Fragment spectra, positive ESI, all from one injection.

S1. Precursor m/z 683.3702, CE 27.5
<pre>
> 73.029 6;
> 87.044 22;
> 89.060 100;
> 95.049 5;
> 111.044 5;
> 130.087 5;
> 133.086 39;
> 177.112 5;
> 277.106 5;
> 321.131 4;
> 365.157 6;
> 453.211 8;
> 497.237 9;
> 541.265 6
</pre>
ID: By mass alone: 89.060 C4H9O2+, 87.044 C4H7O2+, 73.029 C3H5O2+. Commonly read as 89.060 (polyethylene glycol unit), though other structures fit. It comes off at 81 s.

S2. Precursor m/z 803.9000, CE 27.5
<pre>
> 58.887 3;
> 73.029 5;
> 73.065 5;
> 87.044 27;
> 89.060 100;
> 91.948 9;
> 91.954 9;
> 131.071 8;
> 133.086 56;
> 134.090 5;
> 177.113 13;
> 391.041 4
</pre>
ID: By mass alone: 89.060 C4H9O2+, 87.044 C4H7O2+, 73.029 C3H5O2+. Commonly read as 89.060 (polyethylene glycol unit), though other structures fit. It comes off at 86 s.

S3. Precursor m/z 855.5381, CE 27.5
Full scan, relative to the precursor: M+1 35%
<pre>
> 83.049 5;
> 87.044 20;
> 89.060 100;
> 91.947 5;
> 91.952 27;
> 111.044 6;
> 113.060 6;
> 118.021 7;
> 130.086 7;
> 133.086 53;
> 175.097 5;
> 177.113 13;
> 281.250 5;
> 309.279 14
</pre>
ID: By mass alone: 89.060 C4H9O2+, 87.044 C4H7O2+. Commonly read as 89.060 (polyethylene glycol unit), though other structures fit. It comes off at 134 s.

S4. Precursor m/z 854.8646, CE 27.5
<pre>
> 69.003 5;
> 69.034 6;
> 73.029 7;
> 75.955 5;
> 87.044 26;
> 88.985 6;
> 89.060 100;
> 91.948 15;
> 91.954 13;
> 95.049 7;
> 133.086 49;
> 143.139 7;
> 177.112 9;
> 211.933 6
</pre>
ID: By mass alone: 89.060 C4H9O2+, 87.044 C4H7O2+, 73.029 C3H5O2+. Commonly read as 89.060 (polyethylene glycol unit), though other structures fit. The spectrum may be mixed. It comes off at 134 s.

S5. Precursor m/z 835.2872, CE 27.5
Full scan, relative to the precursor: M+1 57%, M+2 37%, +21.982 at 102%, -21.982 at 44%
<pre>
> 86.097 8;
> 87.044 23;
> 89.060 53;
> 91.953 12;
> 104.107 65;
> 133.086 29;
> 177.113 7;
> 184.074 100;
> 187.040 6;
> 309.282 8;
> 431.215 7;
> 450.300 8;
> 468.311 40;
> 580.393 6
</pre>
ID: By mass alone: 104.107 C5H14NO+, 89.060 C4H9O2+, 87.044 C4H7O2+, 86.097 C5H12N+. Commonly read as 104.107 (choline), 89.060 (polyethylene glycol unit), though other structures fit. It comes off at 134 s.

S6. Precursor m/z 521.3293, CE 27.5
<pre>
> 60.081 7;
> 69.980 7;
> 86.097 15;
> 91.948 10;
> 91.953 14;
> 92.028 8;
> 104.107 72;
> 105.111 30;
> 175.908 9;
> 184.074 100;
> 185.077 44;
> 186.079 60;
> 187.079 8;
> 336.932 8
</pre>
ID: By mass alone: 104.107 C5H14NO+, 86.097 C5H12N+, 60.081 C3H10N+. Commonly read as 104.107 (choline), though other structures fit. It comes off at 137 s.

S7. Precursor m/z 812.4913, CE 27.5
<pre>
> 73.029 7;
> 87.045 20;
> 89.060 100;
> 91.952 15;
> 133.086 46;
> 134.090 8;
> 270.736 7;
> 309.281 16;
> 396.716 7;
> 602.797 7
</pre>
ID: By mass alone: 89.060 C4H9O2+, 87.045 C4H7O2+, 73.029 C3H5O2+. Commonly read as 89.060 (polyethylene glycol unit), though other structures fit. It comes off at 146 s.

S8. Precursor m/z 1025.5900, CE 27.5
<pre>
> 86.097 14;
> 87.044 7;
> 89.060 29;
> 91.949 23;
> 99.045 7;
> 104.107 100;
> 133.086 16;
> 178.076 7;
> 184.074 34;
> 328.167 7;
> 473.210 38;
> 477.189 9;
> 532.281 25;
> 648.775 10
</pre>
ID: By mass alone: 104.107 C5H14NO+, 89.060 C4H9O2+, 87.044 C4H7O2+, 86.097 C5H12N+. Commonly read as 104.107 (choline), 89.060 (polyethylene glycol unit), though other structures fit. It comes off at 147 s.

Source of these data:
Species: Mus musculus
Instrument: Thermo Q Exactive Orbitrap
Study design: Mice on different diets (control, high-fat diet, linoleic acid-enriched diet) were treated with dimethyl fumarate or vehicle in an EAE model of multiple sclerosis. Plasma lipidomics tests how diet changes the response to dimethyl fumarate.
Material: blood plasma
Treatment: vehicle
Medium: linoleic acid-enriched diet
Sample metadata: diet: LA; chromatography: Reversed phase; Thermo Acclaim C30 (150 x 2.1mm,3um)
Project: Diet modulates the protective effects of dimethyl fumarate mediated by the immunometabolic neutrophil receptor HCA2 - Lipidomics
